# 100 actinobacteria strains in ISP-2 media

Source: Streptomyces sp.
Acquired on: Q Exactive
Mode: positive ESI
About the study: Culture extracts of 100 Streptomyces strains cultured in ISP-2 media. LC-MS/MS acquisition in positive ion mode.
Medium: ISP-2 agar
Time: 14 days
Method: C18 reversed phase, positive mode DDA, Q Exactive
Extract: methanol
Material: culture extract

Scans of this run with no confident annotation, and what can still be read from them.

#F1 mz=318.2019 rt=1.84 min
114.0913 = 0.032
120.0807 = 0.085 C8H10N+
129.1021 = 0.021
130.0498 = 0.021
132.1018 = 0.042 C6H14NO2+
148.0603 = 0.017
159.1128 = 1.000 C7H15N2O2+
160.1160 = 0.031
173.1284 = 0.381 C8H17N2O2+
175.1188 = 0.018
187.1076 = 0.235 C8H15N2O3+
201.1232 = 0.083 C9H17N2O3+
231.1702 = 0.024
274.1872 = 0.029
Call: Likely formula C14H27N3O5 ([M+H]+, ion C14H28N3O5+). Class: Carboxylic acids and derivatives.
Ranked candidates for C14H27N3O5 [M+H]+: Ser-Val-Leu, CC(C)CC(NC(=O)C(NC(=O)C(N)CO)C(C)C)C(=O)O 25%; Ser-Val-Ile, CCC(C)C(NC(=O)C(NC(=O)C(N)CO)C(C)C)C(=O)O 12%; something else 63%

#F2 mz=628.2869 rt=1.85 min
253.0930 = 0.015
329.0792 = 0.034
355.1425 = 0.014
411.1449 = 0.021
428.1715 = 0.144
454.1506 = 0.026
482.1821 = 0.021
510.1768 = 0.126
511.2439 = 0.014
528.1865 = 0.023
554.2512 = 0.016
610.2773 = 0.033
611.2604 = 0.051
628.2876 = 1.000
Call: Tentative formulas, best first: C32H42N3O10+ 0.59. Top candidate: [M+H]+ of C32H41N3O10. Assuming C32H42N3O10+: assigned ions: 611.2604 C32H39N2O10+, 610.2773 C32H40N3O9+, 554.2512 C29H36N3O8+, 528.1865 C27H30NO10+, 511.2439 C28H35N2O7+, 510.1768 C27H28NO9+, 482.1821 C26H28NO8+, 454.1506 C24H24NO8+, 428.1715 C23H26NO7+, 411.1449 C23H23O7+, 253.0930 C9H17O8+. Mass differences fit NH3 to 611.2604, H2O to 610.2773.

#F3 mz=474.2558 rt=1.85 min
129.1021 = 0.654 C6H13N2O+
143.1179 = 0.293 C7H15N2O+
157.0972 = 0.348 C7H13N2O2+
157.1335 = 0.315 C8H17N2O+
171.1127 = 0.387 C8H15N2O2+
185.1284 = 0.365 C9H17N2O2+
201.1232 = 0.744 C9H17N2O3+
215.1027 = 0.319 C9H15N2O4+
215.1389 = 0.310 C10H19N2O3+
228.1342 = 0.643 C10H18N3O3+
229.1183 = 0.907 C10H17N2O4+
229.1546 = 1.000 C11H21N2O3+
230.1582 = 0.342
300.1552 = 0.465 C13H22N3O5+
Call: Best ion formula, uncertain: C20H36N5O8+.

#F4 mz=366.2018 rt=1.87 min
110.0713 = 0.036
120.0807 = 0.497 C8H10N+
136.0757 = 0.086 C8H10NO+
157.1335 = 1.000 C8H17N2O+
158.1367 = 0.033
165.0546 = 0.078 C9H9O3+
182.0811 = 0.188 C9H12NO3+
185.1283 = 0.232 C9H17N2O2+
201.1232 = 0.046 C9H17N2O3+
219.1338 = 0.045 C9H19N2O4+
233.1647 = 0.609 C14H21N2O+
234.1681 = 0.055
253.1181 = 0.078 C12H17N2O4+
261.1595 = 0.070 C15H21N2O2+
Call: [M+H]+ of C18H27N3O5; a weak lead is Leu-Ser-Phe, CC(C)CC(N)C(=O)NC(CO)C(=O)NC(Cc1ccccc1)C(=O)O or something close to it.

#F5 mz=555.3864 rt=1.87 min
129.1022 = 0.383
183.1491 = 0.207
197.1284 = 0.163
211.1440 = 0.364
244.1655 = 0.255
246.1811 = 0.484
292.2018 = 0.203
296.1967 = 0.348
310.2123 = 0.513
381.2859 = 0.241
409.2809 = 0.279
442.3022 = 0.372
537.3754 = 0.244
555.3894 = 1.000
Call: Mass differences fit H2O to 537.3754.

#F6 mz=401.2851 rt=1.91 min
157.1083 = 0.073 C6H13N4O+
183.1491 = 0.039 C10H19N2O+
185.1647 = 0.613 C10H21N2O+
186.1681 = 0.042
189.1232 = 0.453 C8H17N2O3+
199.1439 = 0.042 C10H19N2O2+
213.1596 = 0.556 C11H21N2O2+
225.1708 = 0.086 C11H21N4O+
229.1545 = 0.060 C11H21N2O3+
270.1923 = 0.063 C12H24N5O2+
271.1761 = 0.050 C12H23N4O3+
288.2030 = 0.149 C12H26N5O3+
384.2602 = 0.132 C18H34N5O4+
401.2869 = 1.000 C18H37N6O4+ (precursor)
Call: [M+H]+ of C18H36N6O4; a weak lead is Arg-Ile-Leu, CCC(C)C(NC(=O)C(N)CCCN=C(N)N)C(=O)NC(CC(C)C)C(=O)O or something close to it.

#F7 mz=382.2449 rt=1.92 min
110.0712 = 0.655 C5H8N3+
138.0661 = 0.075 C6H8N3O+
156.0767 = 0.084 C6H10N3O2+
173.1284 = 0.183 C8H17N2O2+
178.1337 = 0.076 C10H16N3+
201.1232 = 0.052 C9H17N2O3+
223.1552 = 0.878 C11H19N4O+
229.1546 = 0.124 C11H21N2O3+
245.1859 = 0.085 C12H25N2O3+
251.1501 = 1.000 C12H19N4O2+
252.1537 = 0.079
269.1606 = 0.072 C12H21N4O3+
346.2236 = 0.118 C18H28N5O2+
382.2447 = 0.181 C18H32N5O4+ (precursor)
Call: [M+H]+ of C18H31N5O4; a weak lead is CCC(C)C(NC(=O)C(NC(=O)C(N)Cc1cnc[nH]1)C(C)CC)C(=O)O or something close to it. Class: Polypeptides.
Ranked candidates for C18H31N5O4 [M+H]+: CC(C)CC(NC(=O)C(CC(C)C)NC(=O)C(N)Cc1cnc[nH]1)C(=O)O 16%; CCC(C)C(NC(=O)C(CC(C)C)NC(=O)C(N)Cc1cnc[nH]1)C(=O)O 8%; CCC(C)C(NC(=O)C(NC(=O)C(N)Cc1cnc[nH]1)C(C)CC)C(=O)O 8%; CCC(C)C(NC(=O)C(N)Cc1cnc[nH]1)C(=O)NC(CC(C)C)C(=O)O 6%; something else 62%

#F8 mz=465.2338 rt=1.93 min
120.0655 = 0.101 C4H10NO3+
120.0807 = 0.389 C8H10N+
129.1022 = 0.066 C6H13N2O+
134.0447 = 0.066 C4H8NO4+
205.0818 = 0.153 C7H13N2O5+
215.1390 = 0.068 C10H19N2O3+
217.1183 = 0.060 C9H17N2O4+
223.1553 = 0.138
231.0975 = 0.107 C9H15N2O5+
233.1648 = 1.000 C14H21N2O+
234.1682 = 0.079
251.1501 = 0.194
261.1596 = 0.279 C15H21N2O2+
279.1338 = 0.288 C14H19N2O4+
Call: Likely formula C22H32N4O7 ([M+H]+, ion C22H33N4O7+).

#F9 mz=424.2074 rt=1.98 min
102.0548 = 0.033
129.0657 = 0.051 C5H9N2O2+
136.0756 = 0.473 C8H10NO+
141.0657 = 0.038
157.1335 = 0.033
165.0546 = 0.426 C9H9O3+
182.0811 = 1.000 C9H12NO3+
183.0844 = 0.052
197.1283 = 0.539 C10H17N2O2+
215.1389 = 0.981 C10H19N2O3+
216.1425 = 0.057
225.1232 = 0.153 C11H17N2O3+
243.1337 = 0.119 C11H19N2O4+
295.1651 = 0.054 C15H23N2O4+
Call: [M+H]+ of C20H29N3O7; a weak lead is Glu-Leu-Tyr, CC(C)CC(NC(=O)C(N)CCC(=O)O)C(=O)NC(Cc1ccc(O)cc1)C(=O)O or something close to it. Class: Polypeptides.
Ranked candidates for C20H29N3O7 [M+H]+: Glu-Leu-Tyr, CC(C)CC(NC(=O)C(N)CCC(=O)O)C(=O)NC(Cc1ccc(O)cc1)C(=O)O 8%; Glu-Ile-Tyr, CCC(C)C(NC(=O)C(N)CCC(=O)O)C(=O)NC(Cc1ccc(O)cc1)C(=O)O 5%; something else 87%

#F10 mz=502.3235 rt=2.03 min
148.0603 = 0.226 C5H10NO4+
166.0862 = 0.347 C9H12NO2+
184.0967 = 1.000 C9H14NO3+
187.1076 = 0.269 C8H15N2O3+
201.1232 = 0.763 C9H17N2O3+
213.1596 = 0.145 C11H21N2O2+
215.1390 = 0.406 C10H19N2O3+
243.1339 = 0.424 C11H19N2O4+
261.1444 = 0.588 C11H21N2O5+
283.1289 = 0.180 C13H19N2O5+
319.2339 = 0.317 C14H31N4O4+
401.2393 = 0.321 C18H33N4O6+
484.3127 = 0.181 C23H42N5O6+
502.3245 = 0.210 C23H44N5O7+ (precursor)
Call: [M+H]+ of C23H43N5O7; a weak lead is NCCCCCN(O)C(=O)CCC(=O)NCCCCCN(O)C(=O)CCC(=O)NCCCCC=O or something close to it.
Ranked candidates for C23H43N5O7 [M+H]+: NCCCCCN(O)C(=O)CCC(=O)NCCCCCN(O)C(=O)CCC(=O)NCCCCC=O 29%; something else 71%

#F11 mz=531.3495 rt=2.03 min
159.0916 = 0.479 C10H11N2+
171.1127 = 0.325 C8H15N2O2+
199.1075 = 0.168 C9H15N2O3+
201.1232 = 0.382 C9H17N2O3+
213.1232 = 0.499 C10H17N2O3+
227.1388 = 0.254 C11H19N2O3+
243.1338 = 0.352 C11H19N2O4+
288.1341 = 0.227 C15H18N3O3+
289.2232 = 0.978 C13H29N4O3+
317.1131 = 0.640
334.1396 = 0.412
361.2445 = 0.189 C16H33N4O5+
419.1962 = 0.153
531.3500 = 1.000 C24H47N6O7+ (precursor)
Call: Likely formula C24H46N6O7 ([M+H]+, ion C24H47N6O7+). This scan alone may not settle the call.
Ranked candidates for C24H46N6O7 [M+H]+: CC(=O)NCCCCCNC(=O)CCC(=O)N(O)CCCCCNC(=O)CCC(=O)N(O)CCCCN (in silico) 6%; CC(=O)N(O)CCCCCNC(=O)CCC(=O)N(O)CCCCCNC(=O)CCC(=O)NCCCCN (in silico) 4%; something else 90%

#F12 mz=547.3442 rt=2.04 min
130.0862 = 0.116 C6H12NO2+
187.1076 = 0.563 C8H15N2O3+
187.1440 = 0.055 C9H19N2O2+
201.1232 = 0.541 C9H17N2O3+
215.1390 = 0.055 C10H19N2O3+
229.1182 = 1.000 C10H17N2O4+
243.1338 = 0.293 C11H19N2O4+
305.2181 = 0.194 C13H29N4O4+
319.2338 = 0.454 C14H31N4O4+
347.2288 = 0.087 C15H31N4O5+
360.1948 = 0.064
387.2238 = 0.103 C17H31N4O6+
429.2342 = 0.132 C19H33N4O7+
547.3444 = 0.769 C24H47N6O8+ (precursor)
Call: [M+H]+ of C24H46N6O8; a weak lead is CC(=O)N(O)CCCCCNC(=O)CCC(=O)N(O)CCCCCNC(=O)CCC(=O)N(O)CCCCN or something close to it.
Ranked candidates for C24H46N6O8 [M+H]+: CC(=O)N(O)CCCCN=C(O)CCC(=O)N(O)CCCCCN=C(O)CCC(=O)N(O)CCCCCN 9%; NCCCCCN(O)C(=O)CCC(=O)NCCCCCN(O)C(=O)CCC(=O)NCCCCCN(O)C=O 6%; CC(=O)N(O)CCCCCNC(=O)CCC(=O)N(O)CCCCCNC(=O)CCC(=O)N(O)CCCCN 3%; something else 82%

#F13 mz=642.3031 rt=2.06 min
245.1131 = 0.016 C10H17N2O5+
343.0950 = 0.029
425.1601 = 0.021 C25H21N4O3+
442.1870 = 0.134 C25H24N5O3+
443.1904 = 0.014
454.1506 = 0.024 C25H20N5O4+
496.1977 = 0.021 C28H26N5O4+
524.1921 = 0.117 C29H26N5O5+
525.1949 = 0.016
525.2587 = 0.014
542.2015 = 0.022 C29H28N5O6+
624.2923 = 0.034 C34H38N7O5+
625.2744 = 0.053 C34H37N6O6+
642.3033 = 1.000 C34H40N7O6+ (precursor)
Call: Best ion formula, uncertain: C34H40N7O6+.

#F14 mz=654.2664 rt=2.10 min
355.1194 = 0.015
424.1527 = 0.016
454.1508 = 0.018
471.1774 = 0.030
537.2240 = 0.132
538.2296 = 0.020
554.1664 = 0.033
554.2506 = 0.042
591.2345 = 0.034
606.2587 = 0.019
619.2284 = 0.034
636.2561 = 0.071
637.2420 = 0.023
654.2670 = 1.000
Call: Tentative formulas, best first: C33H40N3O11+ 0.47; C36H41NNaO9+ 0.38. Mass differences fit NH3 to 637.2420, H2O to 636.2561, H2O + NH3 to 619.2284.

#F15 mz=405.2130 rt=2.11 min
130.0650 = 0.149 C9H8N+
159.0916 = 0.229 C10H11N2+
170.0599 = 0.132 C11H8NO+
173.0919 = 0.074 C7H13N2O3+
186.1275 = 0.134 C13H16N+
187.0864 = 0.085 C11H11N2O+
187.1075 = 0.079 C8H15N2O3+
188.0704 = 0.174 C11H10NO2+
205.0970 = 0.082 C11H13N2O2+
213.1384 = 0.118 C14H17N2+
241.1333 = 0.496 C15H17N2O+
258.1599 = 1.000 C15H20N3O+
269.1281 = 0.112 C16H17N2O2+
286.1546 = 0.136 C16H20N3O2+
Call: [M+H]+ of C20H28N4O5; a weak lead is CC(C)C(NC(=O)C(N)Cc1c[nH]c2ccccc12)C(=O)NC(C(=O)O)C(C)O or something close to it.
Ranked candidates for C20H28N4O5 [M+H]+: CC(C)C(NC(=O)C(N)Cc1c[nH]c2ccccc12)C(=O)NC(C(=O)O)C(C)O 29%; something else 71%

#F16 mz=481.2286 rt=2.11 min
120.0807 = 0.490 C8H10N+
136.0756 = 0.226 C8H10NO+
141.0657 = 0.137 C6H9N2O2+
159.0763 = 0.326 C6H11N2O3+
182.0811 = 0.365 C9H12NO3+
187.0712 = 1.000 C7H11N2O4+
203.1024 = 0.172 C8H15N2O4+
215.1389 = 0.168 C10H19N2O3+
221.1130 = 0.156 C8H17N2O5+
233.1647 = 0.312 C14H21N2O+
263.1024 = 0.166 C13H15N2O4+
295.1290 = 0.185 C14H19N2O5+
295.1650 = 0.566 C15H23N2O4+
300.1552 = 0.111 C13H22N3O5+
Call: Likely formula C22H32N4O8 ([M+H]+, ion C22H33N4O8+). This scan alone may not settle the call.

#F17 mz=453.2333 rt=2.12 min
136.0756 = 0.583 C8H10NO+
143.1178 = 0.710 C7H15N2O+
159.0763 = 0.289 C6H11N2O3+
171.1127 = 0.496 C8H15N2O2+
173.1284 = 0.210 C8H17N2O2+
182.0811 = 0.826 C9H12NO3+
189.1232 = 0.211 C8H17N2O3+
192.1017 = 0.468 C11H14NO2+
201.1232 = 0.264 C9H17N2O3+
227.1389 = 0.189 C11H19N2O3+
237.1232 = 0.852 C12H17N2O3+
265.1181 = 0.574 C13H17N2O4+
272.1602 = 0.358 C12H22N3O4+
283.1287 = 1.000 C13H19N2O5+
Call: Best ion formula, uncertain: C21H33N4O7+. Class: Polypeptides.

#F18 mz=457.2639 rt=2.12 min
129.1021 = 0.031
173.0920 = 0.048 C7H13N2O3+
185.1646 = 0.032
199.1803 = 0.124 C11H23N2O+
201.1231 = 0.108 C9H17N2O3+
213.1595 = 0.037
215.1389 = 0.041 C10H19N2O3+
227.1753 = 0.040
229.1183 = 0.064 C10H17N2O4+
229.1546 = 1.000 C11H21N2O3+
230.1582 = 0.064
231.0973 = 0.946 C9H15N2O5+
232.1009 = 0.049
270.1809 = 0.033
Call: Best ion formula, uncertain: C21H37N4O7+.

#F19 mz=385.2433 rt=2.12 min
129.1021 = 0.257 C6H13N2O+
155.0814 = 0.099 C7H11N2O2+
168.1018 = 0.218 C9H14NO2+
171.1491 = 0.424 C9H19N2O+
185.1283 = 0.197 C9H17N2O2+
199.1439 = 0.102 C10H19N2O2+
201.1231 = 0.171 C9H17N2O3+
215.1389 = 1.000 C10H19N2O3+
226.1548 = 0.283 C11H20N3O2+
267.1337 = 0.398 C13H19N2O4+
272.1601 = 0.211 C12H22N3O4+
328.1940 = 0.204
359.1923 = 0.394
385.2426 = 0.533 C18H33N4O5+ (precursor)
Call: Likely formula C18H32N4O5 ([M+H]+, ion C18H33N4O5+). Class: Polypeptides. This scan alone may not settle the call.

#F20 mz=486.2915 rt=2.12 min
129.1021 = 0.172 C6H13N2O+
155.0814 = 0.421 C7H11N2O2+
183.1491 = 0.485 C10H19N2O+
185.1283 = 0.139 C9H17N2O2+
203.1024 = 0.527 C8H15N2O4+
211.1439 = 0.467 C11H19N2O2+
226.1548 = 0.226 C11H20N3O2+
229.1545 = 0.268 C11H21N2O3+
254.1497 = 1.000 C12H20N3O3+
268.1654 = 0.466 C13H22N3O3+
339.2388 = 0.951
367.2338 = 0.470 C18H31N4O4+
373.2079 = 0.949 C16H29N4O6+
486.2921 = 0.556 C22H40N5O7+ (precursor)
Call: Likely formula C22H39N5O7 ([M+H]+, ion C22H40N5O7+). This scan alone may not settle the call.

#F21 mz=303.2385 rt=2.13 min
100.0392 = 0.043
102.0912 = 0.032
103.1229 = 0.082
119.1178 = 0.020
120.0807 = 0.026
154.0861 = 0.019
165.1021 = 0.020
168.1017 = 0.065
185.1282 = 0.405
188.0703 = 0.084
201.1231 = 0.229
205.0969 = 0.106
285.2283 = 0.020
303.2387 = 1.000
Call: Tentative formulas, best first: C14H31N4O3+ 0.54. Top candidate: [M+H]+ of C14H30N4O3. Assuming C14H31N4O3+: peaks explained: 285.2283 C14H29N4O2+, 201.1231 C9H17N2O3+, 185.1282 C9H17N2O2+, 165.1021 C9H13N2O+, 154.0861 C8H12NO2+, 120.0807 C8H10N+, 119.1178 C5H15N2O+, 103.1229 C5H15N2+, 102.0912 C5H12NO+, 100.0392 C4H6NO2+.

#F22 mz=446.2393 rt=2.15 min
130.0498 = 0.246 C5H8NO3+
147.0763 = 0.575 C5H11N2O3+
159.0916 = 0.111 C10H11N2+
170.0599 = 0.121 C11H8NO+
187.0864 = 0.090 C11H11N2O+
200.1433 = 0.104 C14H18N+
201.1232 = 0.180 C9H17N2O3+
215.1389 = 0.122 C10H19N2O3+
255.1490 = 0.370 C16H19N2O+
260.1603 = 0.145 C11H22N3O4+
261.1443 = 0.125 C11H21N2O5+
272.1755 = 1.000 C16H22N3O+
273.1790 = 0.092
300.1704 = 0.115 C17H22N3O2+
Call: [M+H]+ of C22H31N5O5; a weak lead is CC(C)CC(NC(=O)C(N)Cc1c[nH]c2ccccc12)C(=O)NC(CCC(N)=O)C(=O)O or something close to it. Class: Polypeptides.

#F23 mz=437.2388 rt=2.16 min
120.0807 = 0.558 C8H10N+
129.1021 = 0.233 C6H13N2O+
136.0756 = 0.256 C8H10NO+
157.1335 = 0.682 C8H17N2O+
177.0869 = 0.263 C6H13N2O4+
182.0811 = 0.625 C9H12NO3+
185.1283 = 1.000 C9H17N2O2+
207.1127 = 0.183 C11H15N2O2+
221.0920 = 0.175 C11H13N2O3+
233.1647 = 0.870 C14H21N2O+
235.1075 = 0.168 C12H15N2O3+
235.1440 = 0.173 C13H19N2O2+
253.1181 = 0.653 C12H17N2O4+
261.1595 = 0.178 C15H21N2O2+
Call: Best ion formula, uncertain: C21H33N4O6+.

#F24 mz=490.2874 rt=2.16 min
143.1178 = 0.367 C7H15N2O+
171.1127 = 0.330 C8H15N2O2+
187.1440 = 0.555 C9H19N2O2+
215.1389 = 0.566 C10H19N2O3+
219.1338 = 0.156 C9H19N2O4+
227.1389 = 0.107 C11H19N2O3+
230.1133 = 0.240 C9H16N3O4+
231.0975 = 0.121 C9H15N2O5+
243.1339 = 0.101 C11H19N2O4+
245.1131 = 0.344 C10H17N2O5+
254.1497 = 1.000 C12H20N3O3+
272.1603 = 0.736 C12H22N3O4+
339.2389 = 0.246
367.2338 = 0.196
Call: Best ion formula, uncertain: C21H40N5O8+.

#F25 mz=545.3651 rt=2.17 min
168.1018 = 0.037 C9H14NO2+
183.1127 = 0.033
185.1283 = 0.170 C9H17N2O2+
201.1232 = 0.306 C9H17N2O3+
227.1388 = 0.250 C11H19N2O3+
243.1338 = 0.317 C11H19N2O4+
267.1336 = 0.052 C13H19N2O4+
303.2388 = 0.881 C14H31N4O3+
304.2424 = 0.071
319.2337 = 0.075 C14H31N4O4+
361.2443 = 0.135 C16H33N4O5+
385.2443 = 0.140 C18H33N4O5+
427.2548 = 0.055 C20H35N4O6+
545.3654 = 1.000 C25H49N6O7+ (precursor)
Call: [M+H]+ of C25H48N6O7; a weak lead is CC(=O)N(O)CCCCCNC(=O)CCC(=O)NCCCCCNC(=O)CCC(=O)N(O)CCCCCN or something close to it. Class: Fatty Acyls.
Ranked candidates for C25H48N6O7 [M+H]+: CC(=O)N(O)CCCCCNC(=O)CCC(=O)N(O)CCCCCNC(=O)CCC(=O)NCCCCCN 15%; CC(=O)NCCCCCNC(=O)CCC(=O)N(O)CCCCCNC(=O)CCC(=O)N(O)CCCCCN 8%; CC(=O)N(O)CCCCCNC(=O)CCC(=O)NCCCCCNC(=O)CCC(=O)N(O)CCCCCN 5%; something else 72%

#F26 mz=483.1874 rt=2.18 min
130.0650 = 0.365 C9H8N+
136.0756 = 0.309 C8H10NO+
156.0808 = 0.142 C11H10N+
159.0916 = 0.735 C10H11N2+
170.0599 = 0.648 C11H8NO+
250.1224 = 0.242 C17H16NO+
260.1068 = 0.241 C18H14NO+
277.1333 = 0.202 C18H17N2O+
297.1078 = 0.234 C13H17N2O6+
305.1282 = 1.000 C19H17N2O2+
322.1548 = 0.982 C19H20N3O2+
323.1579 = 0.121
333.1230 = 0.272 C20H17N2O3+
466.1606 = 0.149 C24H24N3O7+
Call: [M+H]+ of C24H26N4O7; a weak lead is NC(Cc1c[nH]c2ccccc12)C(=O)NC(Cc1ccc(O)cc1)C(=O)NC(CC(=O)O)C(=O)O or something close to it. Class: Polypeptides.
Ranked candidates for C24H26N4O7 [M+H]+: NC(Cc1c[nH]c2ccccc12)C(=O)NC(Cc1ccc(O)cc1)C(=O)NC(CC(=O)O)C(=O)O 37%; something else 63%

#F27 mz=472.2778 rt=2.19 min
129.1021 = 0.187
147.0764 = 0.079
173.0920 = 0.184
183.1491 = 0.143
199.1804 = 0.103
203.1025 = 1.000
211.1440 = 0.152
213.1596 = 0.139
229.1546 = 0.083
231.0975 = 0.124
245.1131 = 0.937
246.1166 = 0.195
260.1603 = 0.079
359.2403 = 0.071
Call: By mass alone: 173.0920 C7H13N2O3+, 147.0764 C5H11N2O3+.

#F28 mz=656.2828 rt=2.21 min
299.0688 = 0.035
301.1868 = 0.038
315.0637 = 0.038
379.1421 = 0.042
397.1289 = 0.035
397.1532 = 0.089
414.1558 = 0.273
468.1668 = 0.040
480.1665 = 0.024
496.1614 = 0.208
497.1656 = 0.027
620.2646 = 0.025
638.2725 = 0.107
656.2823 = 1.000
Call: Tentative formulas, best first: C36H43NNaO9+ 0.64; C38H42NO9+ 0.26. Top candidate: [M+Na]+ of C36H43NO9. Assuming C36H43NNaO9+: fragments: 638.2725 C36H41NNaO8+, 496.1614 C26H26NO9+, 480.1665 C26H26NO8+, 468.1668 C25H26NO8+, 414.1558 C22H24NO7+, 397.1289 C22H21O7+. Mass differences fit H2O to 638.2725.

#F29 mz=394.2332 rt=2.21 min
120.0807 = 0.342 C8H10N+
136.0756 = 0.042 C8H10NO+
165.0545 = 0.035
166.0862 = 0.489 C9H12NO2+
182.0811 = 0.107 C9H12NO3+
183.1127 = 0.298 C9H15N2O2+
185.1646 = 1.000 C10H21N2O+
186.1680 = 0.053
201.1231 = 0.458 C9H17N2O3+
211.1075 = 0.080 C10H15N2O3+
213.1595 = 0.239 C11H21N2O2+
229.1182 = 0.062 C10H17N2O4+
233.1646 = 0.063 C14H21N2O+
295.1649 = 0.085 C15H23N2O4+
Call: [M+H]+ of C20H31N3O5; a weak lead is Val-Leu-Tyr, CC(C)CC(NC(=O)C(N)C(C)C)C(=O)NC(Cc1ccc(O)cc1)C(=O)O or something close to it. Class: Polypeptides.
